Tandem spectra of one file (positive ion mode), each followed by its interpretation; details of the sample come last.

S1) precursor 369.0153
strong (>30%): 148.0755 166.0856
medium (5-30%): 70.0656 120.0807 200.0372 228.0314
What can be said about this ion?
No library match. Candidate ion formulas, none certain: C12H14KN2O7S+, score 0.22. Low-mass fragments fit 120.0807 C8H10N+. Retention 3.3 min.

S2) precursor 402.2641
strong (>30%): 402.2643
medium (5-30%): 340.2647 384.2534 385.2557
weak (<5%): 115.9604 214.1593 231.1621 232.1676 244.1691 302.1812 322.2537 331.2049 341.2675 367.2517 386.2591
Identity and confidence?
Likely formula C24H35NO4 ([M+H]+, ion C24H36NO4+). Retention 3.5 min.

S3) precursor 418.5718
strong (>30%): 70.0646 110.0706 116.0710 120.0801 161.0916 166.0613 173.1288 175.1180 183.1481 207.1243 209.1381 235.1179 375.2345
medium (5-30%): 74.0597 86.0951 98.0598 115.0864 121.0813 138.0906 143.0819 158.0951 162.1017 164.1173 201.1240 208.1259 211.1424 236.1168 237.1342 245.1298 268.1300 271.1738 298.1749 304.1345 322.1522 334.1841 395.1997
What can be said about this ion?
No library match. No confident formula. Low-mass fragments fit 173.1288 C8H17N2O2+, 161.0916 C6H13N2O3+, 120.0801 C8H10N+, 115.0864 C5H11N2O+, 110.0706 C5H8N3+, 98.0598 C5H8NO+, 74.0597 C3H8NO+, 70.0646 C4H8N+. Possible markers: 120.0801 (phenylalanine immonium), 110.0706 (histidine immonium), 70.0646 (proline immonium). Retention 3.5 min.

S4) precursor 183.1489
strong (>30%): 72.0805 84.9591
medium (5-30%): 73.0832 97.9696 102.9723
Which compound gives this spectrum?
Best ion formula, uncertain: C10H19N2O+. Retention 3.6 min.
Peaks: 72.0805 C4H10N+

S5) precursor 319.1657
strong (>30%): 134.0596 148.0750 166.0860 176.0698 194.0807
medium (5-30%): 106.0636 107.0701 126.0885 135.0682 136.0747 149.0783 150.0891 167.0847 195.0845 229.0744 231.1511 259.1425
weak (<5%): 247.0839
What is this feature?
Likely formula C17H22N2O4 ([M+H]+, ion C17H23N2O4+). Retention 3.8 min.
Peaks: 194.0807 C10H12NO3+ | 176.0698 C10H10NO2+ | 167.0847 C13H11+ | 166.0860 C9H12NO2+ | 148.0750 C9H10NO+ | 136.0747 C8H10NO+ | 134.0596 C8H8NO+ | 107.0701 C4H11O3+

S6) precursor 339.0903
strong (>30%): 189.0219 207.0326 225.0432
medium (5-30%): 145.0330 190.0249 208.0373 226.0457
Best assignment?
Reads as siloxane background ion. Retention 3.9 min.

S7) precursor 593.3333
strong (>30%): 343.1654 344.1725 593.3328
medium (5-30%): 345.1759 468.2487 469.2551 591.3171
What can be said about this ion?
Likely formula C33H44N4O6 ([M+H]+, ion C33H45N4O6+). Likely class: Tetrapyrroles and derivatives. Retention 4.1 min.
Peaks: 593.3328 C33H45N4O6+ precursor | 469.2551 C26H35N3O5+• | 468.2487 C26H34N3O5+ | 344.1725 C19H24N2O4+• | 343.1654 C19H23N2O4+
Structure candidates for C33H44N4O6 [M+H]+, most likely first: CCC1=C(C)C(=O)NC1CC1=NC(=Cc2[nH]c(CC3NC(=O)C(CC)C3C)c(C)c2CCC(=O)O)C(CCC(=O)O)=C1C (in silico) 0.12 | CCC=C(C)C(Cc1[nH]c(C=C2N=C(CC3NC(=O)C(C)=C3CC)C(C)=C2CCC(=O)O)c(CCC(=O)O)c1C)NC=O 0.04 | other 0.84

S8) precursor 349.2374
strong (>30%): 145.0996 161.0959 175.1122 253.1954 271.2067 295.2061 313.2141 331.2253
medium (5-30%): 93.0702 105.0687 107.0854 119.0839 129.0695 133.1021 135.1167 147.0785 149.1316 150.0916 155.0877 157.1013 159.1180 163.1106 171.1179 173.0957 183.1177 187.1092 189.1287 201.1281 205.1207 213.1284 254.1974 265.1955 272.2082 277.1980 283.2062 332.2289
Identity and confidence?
[M+H]+ of C21H32O4; best candidate, uncertain: Alfadolone, CC12CC(=O)C3C(CCC4CC(O)CCC43C)C1CCC2C(=O)CO. Likely class: Steroids and steroid derivatives. Retention 4.3 min.
Peaks: 331.2253 C21H31O3+ (H2O lost) | 295.2061 C21H27O+ (3 H2O lost) | 265.1955 C20H25+ (CH8O4 lost) | 253.1954 C19H25+ (C2H8O4 lost) | 175.1122 C12H15O+ | 173.0957 C12H13O+ | 163.1106 C11H15O+ | 161.0959 C11H13O+ | 157.1013 C12H13+ | 149.1316 C11H17+ | 135.1167 C10H15+ | 129.0695 C10H9+ | 107.0854 C8H11+ | 105.0687 C8H9+ | 93.0702 C7H9+
Structure candidates for C21H32O4 [M+H]+, most likely first: Alfadolone, CC12CC(=O)C3C(CCC4CC(O)CCC43C)C1CCC2C(=O)CO 0.51 | CC(=O)C1(O)CCC2C3CCC4CC(O)CCC4(C)C3C(=O)CC21C 0.19 | CC12CCC3C(CCC4=CC(=O)CC(O)C43C)C1CCC2C(O)CO 0.05 | CC(=O)C1CCC2C3CCC4CC(O)C(O)CC4(C)C3C(=O)CC12C 0.03 | other 0.22

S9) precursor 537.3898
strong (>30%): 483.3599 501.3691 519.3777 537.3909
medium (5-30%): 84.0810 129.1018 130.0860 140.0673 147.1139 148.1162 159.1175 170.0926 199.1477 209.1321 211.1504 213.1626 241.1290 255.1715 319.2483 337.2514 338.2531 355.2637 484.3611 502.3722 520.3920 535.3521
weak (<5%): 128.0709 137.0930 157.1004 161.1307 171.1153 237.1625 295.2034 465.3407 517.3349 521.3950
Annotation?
Composition C30H53N2O6+; not identified further. A better scan would help confirm this. Retention 4.3 min.

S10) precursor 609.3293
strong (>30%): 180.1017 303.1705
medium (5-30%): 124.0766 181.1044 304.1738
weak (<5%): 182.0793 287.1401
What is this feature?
Likely formula C33H44N4O7 ([M+H]+, ion C33H45N4O7+). Likely class: Tetrapyrroles and derivatives. Retention 4.4 min.
Peaks: 303.1705 C17H23N2O3+ | 180.1017 C10H14NO2+
Structure candidates for C33H44N4O7 [M+H]+, most likely first: CCC1=C(C)C(Cc2[nH]c(Cc3[nH]c(CC4NC(=O)C(C)=C4CCO)c(C)c3CCC(=O)O)c(CCC(=O)O)c2C)NC1=O 0.30 | CC=C1C(=O)NC(Cc2[nH]c(Cc3[nH]c(=CC4NC(=O)C(C)C4CC)c(=CO)c3CCC(=O)O)c(CCC(=O)O)c2C)C1C 0.04 | CCC1C(=O)NC(Cc2[nH]c(Cc3[nH]c(C=C4NC(=O)C(C)C4CC)c(C)c3CCC(=O)O)c(CCC(=O)O)c2C)C1=CO 0.04 | other 0.62

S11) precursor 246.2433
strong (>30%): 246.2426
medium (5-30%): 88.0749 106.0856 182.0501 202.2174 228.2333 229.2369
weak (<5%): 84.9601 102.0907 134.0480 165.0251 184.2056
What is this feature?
Composition C14H32NO2+; not identified further. A better scan would help confirm this. Retention 4.5 min.

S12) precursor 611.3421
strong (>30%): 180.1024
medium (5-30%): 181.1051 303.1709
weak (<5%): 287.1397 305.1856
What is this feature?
Best ion formula, uncertain: C33H47N4O7+. Likely class: Tetrapyrroles and derivatives. Retention 4.6 min.
Peaks: 305.1856 C17H25N2O3+ | 303.1709 C17H23N2O3+ | 180.1024 C10H14NO2+

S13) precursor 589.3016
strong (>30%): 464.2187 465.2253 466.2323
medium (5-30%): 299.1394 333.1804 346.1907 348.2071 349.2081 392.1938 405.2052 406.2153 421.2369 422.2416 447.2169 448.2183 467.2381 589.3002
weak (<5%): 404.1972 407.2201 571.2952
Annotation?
Likely formula C33H40N4O6 ([M+H]+, ion C33H41N4O6+). Retention 4.6 min.
Peaks: 589.3002 C33H41N4O6+ precursor | 466.2323 C26H32N3O5+ | 465.2253 C28H33O6+ | 447.2169 C28H31O5+ | 406.2153 C29H28NO+ | 405.2052 C26H29O4+ | 392.1938 C20H28N2O6+• | 348.2071 C22H26N3O+ | 346.1907 C22H24N3O+ | 333.1804 C18H25N2O4+ | 299.1394 C17H19N2O3+
Structure candidates for C33H40N4O6 [M+H]+, most likely first: CC=C1C(=CC2=NC(=Cc3[nH]c(CC4NC(=O)C(CC)=C4C)c(C)c3CCC(=O)O)C(CCC(=O)O)=C2C)NC(=O)C1C (in silico) 0.13 | other 0.87

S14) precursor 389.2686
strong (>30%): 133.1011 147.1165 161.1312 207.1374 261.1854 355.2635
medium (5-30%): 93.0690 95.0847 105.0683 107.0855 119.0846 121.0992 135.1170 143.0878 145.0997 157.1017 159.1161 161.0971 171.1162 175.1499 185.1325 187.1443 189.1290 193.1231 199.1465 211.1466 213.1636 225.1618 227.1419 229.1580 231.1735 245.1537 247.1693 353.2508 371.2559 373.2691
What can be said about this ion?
Composition C24H37O4+; not identified further. Retention 4.7 min.
Peaks: 261.1854 C17H25O2+ | 247.1693 C16H23O2+ | 245.1537 C16H21O2+ | 231.1735 C16H23O+ | 229.1580 C16H21O+ | 227.1419 C16H19O+ | 213.1636 C16H21+ | 207.1374 C13H19O2+ | 185.1325 C14H17+ | 171.1162 C13H15+ | 161.1312 C12H17+ | 159.1161 C12H15+ | 157.1017 C12H13+ | 147.1165 C11H15+ | 135.1170 C10H15+ | 133.1011 C10H13+ | 119.0846 C9H11+ | 107.0855 C8H11+ | 95.0847 C7H11+ | 93.0690 C7H9+

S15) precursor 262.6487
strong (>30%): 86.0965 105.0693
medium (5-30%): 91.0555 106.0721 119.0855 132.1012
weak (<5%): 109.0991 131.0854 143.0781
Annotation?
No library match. No confident formula. Retention 4.7 min.

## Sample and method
Organism: Acinonyx jubatus
MS platform: maXis
Treatment: diet transition phase 2
Material: feces
Extract: 50% methanol
Method: C18 UHPLC, maXis Q-TOF, positive mode
Dataset: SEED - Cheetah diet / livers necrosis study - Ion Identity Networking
